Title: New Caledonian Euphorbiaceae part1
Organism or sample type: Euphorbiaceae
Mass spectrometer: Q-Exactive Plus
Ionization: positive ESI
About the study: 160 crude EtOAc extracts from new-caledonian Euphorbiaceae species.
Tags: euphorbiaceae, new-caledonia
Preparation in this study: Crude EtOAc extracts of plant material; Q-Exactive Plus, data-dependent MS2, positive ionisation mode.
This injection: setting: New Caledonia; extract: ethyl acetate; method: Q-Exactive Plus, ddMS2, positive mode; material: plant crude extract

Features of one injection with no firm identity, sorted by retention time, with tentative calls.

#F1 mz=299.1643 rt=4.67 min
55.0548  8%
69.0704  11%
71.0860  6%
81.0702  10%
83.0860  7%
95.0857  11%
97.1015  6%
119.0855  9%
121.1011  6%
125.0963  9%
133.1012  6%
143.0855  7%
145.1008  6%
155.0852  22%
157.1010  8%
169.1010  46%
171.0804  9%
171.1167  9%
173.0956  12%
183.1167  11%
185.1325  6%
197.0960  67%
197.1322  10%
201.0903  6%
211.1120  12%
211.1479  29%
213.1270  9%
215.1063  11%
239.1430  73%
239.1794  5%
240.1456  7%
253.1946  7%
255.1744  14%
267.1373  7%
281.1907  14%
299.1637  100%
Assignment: Fragments with one fitting formula: 171.1167 C13H15+, 169.1010 C13H13+, 157.1010 C12H13+, 155.0852 C12H11+, 145.1008 C11H13+, 143.0855 C11H11+, 133.1012 C10H13+, 125.0963 C8H13O+, 119.0855 C9H11+, 97.1015 C7H13+, 95.0857 C7H11+, 83.0860 C6H11+, 81.0702 C6H9+, 71.0860 C5H11+, 69.0704 C5H9+, 55.0548 C4H7+.

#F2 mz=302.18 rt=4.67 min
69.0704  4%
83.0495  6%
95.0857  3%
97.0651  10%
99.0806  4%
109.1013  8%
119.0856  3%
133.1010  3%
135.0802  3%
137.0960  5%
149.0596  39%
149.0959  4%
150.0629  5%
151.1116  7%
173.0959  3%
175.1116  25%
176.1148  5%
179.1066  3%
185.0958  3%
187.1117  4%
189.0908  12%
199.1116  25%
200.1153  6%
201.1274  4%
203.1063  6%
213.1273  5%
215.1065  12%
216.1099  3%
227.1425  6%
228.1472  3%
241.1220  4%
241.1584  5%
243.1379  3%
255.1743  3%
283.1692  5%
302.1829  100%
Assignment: Fragments with one fitting formula: 109.1013 C8H13+, 99.0806 C6H11O+, 97.0651 C6H9O+, 95.0857 C7H11+, 83.0495 C5H7O+, 69.0704 C5H9+.

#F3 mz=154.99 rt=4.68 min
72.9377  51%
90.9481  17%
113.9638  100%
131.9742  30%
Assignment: Reads as inorganic or metal-containing ion. Confidence 0.80.

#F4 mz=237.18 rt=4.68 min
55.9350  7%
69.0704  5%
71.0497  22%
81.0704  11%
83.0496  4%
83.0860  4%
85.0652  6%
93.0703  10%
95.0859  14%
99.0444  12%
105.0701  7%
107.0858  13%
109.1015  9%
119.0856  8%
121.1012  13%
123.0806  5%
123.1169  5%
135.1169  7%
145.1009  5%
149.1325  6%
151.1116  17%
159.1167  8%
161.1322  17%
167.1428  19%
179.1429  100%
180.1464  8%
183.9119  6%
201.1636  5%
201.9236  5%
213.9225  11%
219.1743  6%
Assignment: No confident match or formula.

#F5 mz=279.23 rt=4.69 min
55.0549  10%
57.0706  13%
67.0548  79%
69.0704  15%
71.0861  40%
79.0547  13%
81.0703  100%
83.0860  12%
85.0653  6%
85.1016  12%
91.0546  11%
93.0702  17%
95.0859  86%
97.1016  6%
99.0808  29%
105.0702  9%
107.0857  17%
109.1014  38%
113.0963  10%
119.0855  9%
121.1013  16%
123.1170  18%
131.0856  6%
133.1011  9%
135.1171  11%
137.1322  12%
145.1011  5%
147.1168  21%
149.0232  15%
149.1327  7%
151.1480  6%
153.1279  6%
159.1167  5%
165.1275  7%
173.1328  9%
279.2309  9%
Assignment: Fragments with one fitting formula: 165.1275 C11H17O+, 151.1480 C11H19+, 147.1168 C11H15+, 137.1322 C10H17+, 133.1011 C10H13+, 123.1170 C9H15+, 119.0855 C9H11+, 113.0963 C7H13O+, 99.0808 C6H11O+, 97.1016 C7H13+, 85.1016 C6H13+, 85.0653 C5H9O+, 83.0860 C6H11+, 79.0547 C6H7+, 71.0861 C5H11+, 69.0704 C5H9+, 67.0548 C5H7+, 57.0706 C4H9+, 55.0549 C4H7+.

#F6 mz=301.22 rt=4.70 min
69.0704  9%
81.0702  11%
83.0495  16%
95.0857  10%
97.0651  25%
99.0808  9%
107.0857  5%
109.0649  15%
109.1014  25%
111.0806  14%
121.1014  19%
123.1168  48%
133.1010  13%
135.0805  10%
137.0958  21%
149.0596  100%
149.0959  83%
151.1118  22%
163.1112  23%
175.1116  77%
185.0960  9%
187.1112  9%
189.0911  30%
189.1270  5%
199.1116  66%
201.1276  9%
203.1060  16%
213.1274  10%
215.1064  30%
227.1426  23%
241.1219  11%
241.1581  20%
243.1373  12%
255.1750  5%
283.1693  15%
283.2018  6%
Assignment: Fragments with one fitting formula: 123.1168 C9H15+, 111.0806 C7H11O+, 109.1014 C8H13+, 99.0808 C6H11O+, 97.0651 C6H9O+, 95.0857 C7H11+, 83.0495 C5H7O+, 81.0702 C6H9+, 69.0704 C5H9+.

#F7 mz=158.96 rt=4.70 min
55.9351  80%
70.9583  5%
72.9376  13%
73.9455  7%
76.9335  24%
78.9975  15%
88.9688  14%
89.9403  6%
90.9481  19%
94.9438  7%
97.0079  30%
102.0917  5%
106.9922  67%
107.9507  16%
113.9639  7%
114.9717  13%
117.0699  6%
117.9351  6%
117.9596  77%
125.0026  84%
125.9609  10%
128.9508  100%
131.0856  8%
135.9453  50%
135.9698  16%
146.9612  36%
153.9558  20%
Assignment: Likely calcium adduct ion: CaC4H2NO2Na+. Confidence 0.69.

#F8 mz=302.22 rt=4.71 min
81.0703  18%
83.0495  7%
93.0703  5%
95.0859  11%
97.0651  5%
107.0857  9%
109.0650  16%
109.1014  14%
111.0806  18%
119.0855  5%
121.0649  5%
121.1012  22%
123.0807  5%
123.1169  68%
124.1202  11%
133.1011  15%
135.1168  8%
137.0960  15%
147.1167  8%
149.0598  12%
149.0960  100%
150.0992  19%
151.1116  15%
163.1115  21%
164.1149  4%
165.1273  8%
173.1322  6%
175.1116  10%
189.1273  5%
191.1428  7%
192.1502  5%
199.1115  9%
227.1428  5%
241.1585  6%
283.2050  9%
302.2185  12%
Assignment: C20H29O2+; most likely C20H28O2 as [M+H]+. No structure assigned. The selected precursor is its M+1 isotope peak. Confidence 0.76.

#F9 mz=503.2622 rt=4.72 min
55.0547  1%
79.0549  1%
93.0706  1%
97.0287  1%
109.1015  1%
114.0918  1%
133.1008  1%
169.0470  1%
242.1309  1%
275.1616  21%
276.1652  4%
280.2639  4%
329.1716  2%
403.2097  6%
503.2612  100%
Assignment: Fragments with one fitting formula: 133.1008 C10H13+, 109.1015 C8H13+, 97.0287 C5H5O2+, 93.0706 C7H9+, 55.0547 C4H7+.

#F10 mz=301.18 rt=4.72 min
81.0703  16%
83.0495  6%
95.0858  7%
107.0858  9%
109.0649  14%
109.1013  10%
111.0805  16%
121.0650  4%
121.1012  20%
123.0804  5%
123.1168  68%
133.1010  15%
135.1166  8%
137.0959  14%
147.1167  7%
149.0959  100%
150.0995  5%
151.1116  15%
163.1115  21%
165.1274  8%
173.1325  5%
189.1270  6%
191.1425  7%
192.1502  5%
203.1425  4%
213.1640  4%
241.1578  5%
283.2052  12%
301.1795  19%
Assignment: Fragments with one fitting formula: 173.1325 C13H17+, 147.1167 C11H15+, 135.1166 C10H15+, 133.1010 C10H13+, 123.1168 C9H15+, 123.0804 C8H11O+, 111.0805 C7H11O+, 109.1013 C8H13+, 109.0649 C7H9O+, 107.0858 C8H11+, 95.0858 C7H11+, 83.0495 C5H7O+, 81.0703 C6H9+.

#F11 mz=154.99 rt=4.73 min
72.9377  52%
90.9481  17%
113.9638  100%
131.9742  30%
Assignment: Reads as inorganic or metal-containing ion. Confidence 0.80.

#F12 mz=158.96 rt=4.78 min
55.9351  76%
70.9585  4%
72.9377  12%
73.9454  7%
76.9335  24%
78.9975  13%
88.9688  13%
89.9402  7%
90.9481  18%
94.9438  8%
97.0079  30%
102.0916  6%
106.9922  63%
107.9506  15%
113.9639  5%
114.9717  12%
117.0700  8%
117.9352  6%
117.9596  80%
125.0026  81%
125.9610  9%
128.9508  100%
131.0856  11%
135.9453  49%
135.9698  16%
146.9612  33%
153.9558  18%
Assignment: Likely calcium adduct ion: CaC4H2NO2Na+. Confidence 0.69.

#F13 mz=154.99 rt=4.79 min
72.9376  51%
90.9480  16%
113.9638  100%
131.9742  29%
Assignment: Reads as inorganic or metal-containing ion. Confidence 0.80.

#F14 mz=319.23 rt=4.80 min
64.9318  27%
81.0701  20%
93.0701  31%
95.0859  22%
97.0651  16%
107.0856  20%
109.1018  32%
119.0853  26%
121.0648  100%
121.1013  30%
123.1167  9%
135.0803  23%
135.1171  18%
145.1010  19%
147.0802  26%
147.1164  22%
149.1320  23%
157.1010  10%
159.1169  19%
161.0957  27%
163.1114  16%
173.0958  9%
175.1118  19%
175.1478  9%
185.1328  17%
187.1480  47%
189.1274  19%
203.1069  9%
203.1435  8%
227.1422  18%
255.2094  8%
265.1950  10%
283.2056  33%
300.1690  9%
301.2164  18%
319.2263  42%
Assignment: Fragments with one fitting formula: 119.0853 C9H11+, 109.1018 C8H13+, 107.0856 C8H11+, 97.0651 C6H9O+, 95.0859 C7H11+, 93.0701 C7H9+, 81.0701 C6H9+.

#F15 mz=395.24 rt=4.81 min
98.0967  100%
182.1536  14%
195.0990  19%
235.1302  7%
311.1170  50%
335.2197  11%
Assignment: Fragments with one fitting formula: 98.0967 C6H12N+.

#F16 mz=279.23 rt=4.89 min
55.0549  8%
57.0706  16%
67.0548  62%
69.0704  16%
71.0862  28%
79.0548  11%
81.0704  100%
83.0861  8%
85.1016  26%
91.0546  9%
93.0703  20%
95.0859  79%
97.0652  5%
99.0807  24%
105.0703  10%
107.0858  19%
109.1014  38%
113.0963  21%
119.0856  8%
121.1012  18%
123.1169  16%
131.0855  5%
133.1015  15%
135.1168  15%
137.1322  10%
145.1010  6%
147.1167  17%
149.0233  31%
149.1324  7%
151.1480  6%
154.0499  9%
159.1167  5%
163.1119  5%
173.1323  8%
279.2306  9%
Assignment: Fragments with one fitting formula: 151.1480 C11H19+, 149.1324 C11H17+, 147.1167 C11H15+, 137.1322 C10H17+, 135.1168 C10H15+, 123.1169 C9H15+, 119.0856 C9H11+, 113.0963 C7H13O+, 99.0807 C6H11O+, 85.1016 C6H13+, 83.0861 C6H11+, 79.0548 C6H7+, 71.0862 C5H11+, 69.0704 C5H9+, 67.0548 C5H7+, 57.0706 C4H9+, 55.0549 C4H7+.
